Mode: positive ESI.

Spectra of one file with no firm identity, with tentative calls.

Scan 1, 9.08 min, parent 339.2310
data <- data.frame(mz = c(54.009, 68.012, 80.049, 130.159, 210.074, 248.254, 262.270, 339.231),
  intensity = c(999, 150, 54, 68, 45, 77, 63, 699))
Fragments with one fitting formula: 130.159 C8H20N+, 80.049 C5H6N+.

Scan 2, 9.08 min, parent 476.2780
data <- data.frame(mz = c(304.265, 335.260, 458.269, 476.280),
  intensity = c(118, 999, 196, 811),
  label = c("C20H34NO+", "C21H35O3+", "C23H41NO6P+ (H2O lost)", "C23H43NO7P+ precursor"))
Probably LPE 18:3, C23H42NO7P, as [M+H]+.

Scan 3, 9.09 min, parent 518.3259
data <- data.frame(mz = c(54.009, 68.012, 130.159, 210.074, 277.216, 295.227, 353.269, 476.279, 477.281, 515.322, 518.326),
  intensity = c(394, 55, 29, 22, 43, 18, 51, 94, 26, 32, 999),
  label = c(NA, NA, "C8H20N+", NA, "C18H29O2+", "C18H31O3+", "C21H37O4+", "C23H43NO7P+ (C3H6 lost)", NA, NA, "C26H49NO7P+ precursor"))
C26H49NO7P+; most likely C26H48NO7P as [M+H]+. No structure assigned. Class: Glycerophospholipids. This scan alone may not settle the call.

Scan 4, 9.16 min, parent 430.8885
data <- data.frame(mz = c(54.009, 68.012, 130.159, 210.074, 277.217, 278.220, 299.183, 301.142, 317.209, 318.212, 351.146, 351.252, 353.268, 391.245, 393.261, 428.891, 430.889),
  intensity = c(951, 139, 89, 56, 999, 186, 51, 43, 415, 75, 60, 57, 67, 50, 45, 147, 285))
Reads as inorganic or metal-containing ion. This scan alone may not settle the call.

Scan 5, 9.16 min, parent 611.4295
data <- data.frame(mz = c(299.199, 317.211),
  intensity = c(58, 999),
  label = c("C18H28NaO2+", NA))
Ion formula C36H60NaO6+; adduct and structure open. This ion alone may not settle the call.

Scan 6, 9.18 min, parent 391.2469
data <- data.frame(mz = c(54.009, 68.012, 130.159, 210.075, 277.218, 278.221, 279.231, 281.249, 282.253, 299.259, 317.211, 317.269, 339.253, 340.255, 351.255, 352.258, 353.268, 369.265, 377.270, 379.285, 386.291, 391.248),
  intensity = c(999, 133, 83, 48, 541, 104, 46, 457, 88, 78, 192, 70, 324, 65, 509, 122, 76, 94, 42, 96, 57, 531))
Fragments with one fitting formula: 130.159 C8H20N+. Ranked ion formulas (unconfirmed): C23H35O5+ (score 0.14, explains 57%).

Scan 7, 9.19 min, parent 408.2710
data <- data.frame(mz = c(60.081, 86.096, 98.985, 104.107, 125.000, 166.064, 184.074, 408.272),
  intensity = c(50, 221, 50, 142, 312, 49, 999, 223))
Fragments with one fitting formula: 104.107 C5H14NO+, 86.096 C5H12N+.

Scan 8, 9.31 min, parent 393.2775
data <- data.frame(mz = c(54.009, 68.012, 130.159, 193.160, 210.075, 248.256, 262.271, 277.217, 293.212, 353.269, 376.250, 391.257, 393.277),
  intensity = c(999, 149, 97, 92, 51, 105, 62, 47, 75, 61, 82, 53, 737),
  label = c(NA, NA, "C8H20N+", "C13H21O+", NA, NA, NA, "C18H29O2+", "C18H29O3+", "C21H37O4+ (CN2 lost)", "C22H34NO4+ (NH3 lost)", NA, "C22H37N2O4+ precursor"))
Probably FA 18:3 amide of asparagine, C22H36N2O4, as [M+H]+. This scan alone may not settle the call.
